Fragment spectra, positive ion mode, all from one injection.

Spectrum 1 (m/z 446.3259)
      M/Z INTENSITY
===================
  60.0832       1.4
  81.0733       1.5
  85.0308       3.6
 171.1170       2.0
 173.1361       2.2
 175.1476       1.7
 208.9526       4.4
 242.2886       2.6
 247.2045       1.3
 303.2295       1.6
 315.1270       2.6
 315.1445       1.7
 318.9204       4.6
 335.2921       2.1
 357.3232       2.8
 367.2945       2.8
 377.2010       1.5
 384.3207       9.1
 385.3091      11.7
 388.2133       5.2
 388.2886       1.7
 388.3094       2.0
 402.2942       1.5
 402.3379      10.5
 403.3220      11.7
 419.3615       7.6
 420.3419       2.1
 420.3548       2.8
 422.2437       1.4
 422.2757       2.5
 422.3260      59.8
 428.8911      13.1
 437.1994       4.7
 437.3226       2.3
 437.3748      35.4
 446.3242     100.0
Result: Tentative composition C27H44NO4+. Retention 1.0 min.

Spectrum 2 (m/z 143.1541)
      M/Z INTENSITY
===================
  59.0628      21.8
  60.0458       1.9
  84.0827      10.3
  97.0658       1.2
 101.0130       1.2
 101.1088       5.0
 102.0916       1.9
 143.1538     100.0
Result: Tentative composition C8H19N2+. This spectrum alone may not be enough to confirm it. Retention 1.0 min.

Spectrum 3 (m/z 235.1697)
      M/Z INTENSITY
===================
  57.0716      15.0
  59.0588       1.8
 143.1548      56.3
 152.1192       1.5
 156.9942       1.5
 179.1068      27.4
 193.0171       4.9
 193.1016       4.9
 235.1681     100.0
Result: The ion is C15H23O2+. This scan alone may not settle the call. Retention 1.0 min.

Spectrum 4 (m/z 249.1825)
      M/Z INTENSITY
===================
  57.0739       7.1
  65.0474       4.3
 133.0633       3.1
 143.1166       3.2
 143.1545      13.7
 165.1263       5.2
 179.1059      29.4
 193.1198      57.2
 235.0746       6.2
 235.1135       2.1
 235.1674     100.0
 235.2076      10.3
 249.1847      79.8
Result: Losses from the precursor: C4H8 to 193.1198. By mass alone: 143.1545 C8H19N2+. Retention 1.0 min.

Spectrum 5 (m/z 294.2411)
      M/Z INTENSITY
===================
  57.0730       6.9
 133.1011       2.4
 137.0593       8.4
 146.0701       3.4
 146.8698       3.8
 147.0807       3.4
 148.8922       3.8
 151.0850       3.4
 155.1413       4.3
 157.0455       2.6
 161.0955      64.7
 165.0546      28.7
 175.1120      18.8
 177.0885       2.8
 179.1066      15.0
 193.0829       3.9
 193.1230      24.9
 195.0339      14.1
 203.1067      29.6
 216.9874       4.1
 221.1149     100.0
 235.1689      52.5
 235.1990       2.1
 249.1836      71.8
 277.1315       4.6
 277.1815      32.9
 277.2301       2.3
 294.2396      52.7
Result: Losses from the precursor: C2H7N to 249.1836, C3H9N to 235.1689. Retention 1.0 min.

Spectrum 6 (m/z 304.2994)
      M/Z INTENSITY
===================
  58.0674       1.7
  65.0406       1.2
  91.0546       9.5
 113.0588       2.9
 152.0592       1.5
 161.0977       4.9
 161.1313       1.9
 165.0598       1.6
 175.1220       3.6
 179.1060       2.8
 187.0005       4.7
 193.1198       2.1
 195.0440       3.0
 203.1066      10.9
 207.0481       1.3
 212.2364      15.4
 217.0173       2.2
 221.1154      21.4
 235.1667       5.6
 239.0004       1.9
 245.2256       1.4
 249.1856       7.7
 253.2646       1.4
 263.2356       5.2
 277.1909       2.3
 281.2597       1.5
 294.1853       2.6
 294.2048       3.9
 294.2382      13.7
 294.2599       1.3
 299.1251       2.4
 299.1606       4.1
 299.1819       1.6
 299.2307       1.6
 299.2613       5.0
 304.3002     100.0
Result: Tentative composition C21H38N+. Retention 1.0 min.

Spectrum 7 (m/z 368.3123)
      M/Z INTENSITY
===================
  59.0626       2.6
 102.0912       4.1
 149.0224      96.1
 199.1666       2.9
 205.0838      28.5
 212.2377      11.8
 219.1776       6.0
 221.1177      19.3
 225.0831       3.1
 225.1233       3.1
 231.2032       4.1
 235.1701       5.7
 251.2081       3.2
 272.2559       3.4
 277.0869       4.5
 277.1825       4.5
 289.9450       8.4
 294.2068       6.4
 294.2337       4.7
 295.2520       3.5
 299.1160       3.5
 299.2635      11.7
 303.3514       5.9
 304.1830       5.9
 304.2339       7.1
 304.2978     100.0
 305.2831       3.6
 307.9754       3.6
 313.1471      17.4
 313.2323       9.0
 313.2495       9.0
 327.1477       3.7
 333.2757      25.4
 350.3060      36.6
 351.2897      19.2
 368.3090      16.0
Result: Tentative composition C22H42NO3+. This scan alone may not settle the call. Retention 1.0 min.

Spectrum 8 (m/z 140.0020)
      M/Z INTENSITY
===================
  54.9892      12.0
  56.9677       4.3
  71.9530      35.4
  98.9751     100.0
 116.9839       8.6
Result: Likely inorganic or metal-containing ion. Confidence 0.80. Retention 1.1 min.

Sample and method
Sample origin: Rattus norvegicus
Preparation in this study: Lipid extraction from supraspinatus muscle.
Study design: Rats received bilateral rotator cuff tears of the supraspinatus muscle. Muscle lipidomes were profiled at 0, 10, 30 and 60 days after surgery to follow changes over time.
Health: rotator cuff tear
Setting: right shoulder
Material: supraspinatus muscle
Time: 60 days after surgery
Project: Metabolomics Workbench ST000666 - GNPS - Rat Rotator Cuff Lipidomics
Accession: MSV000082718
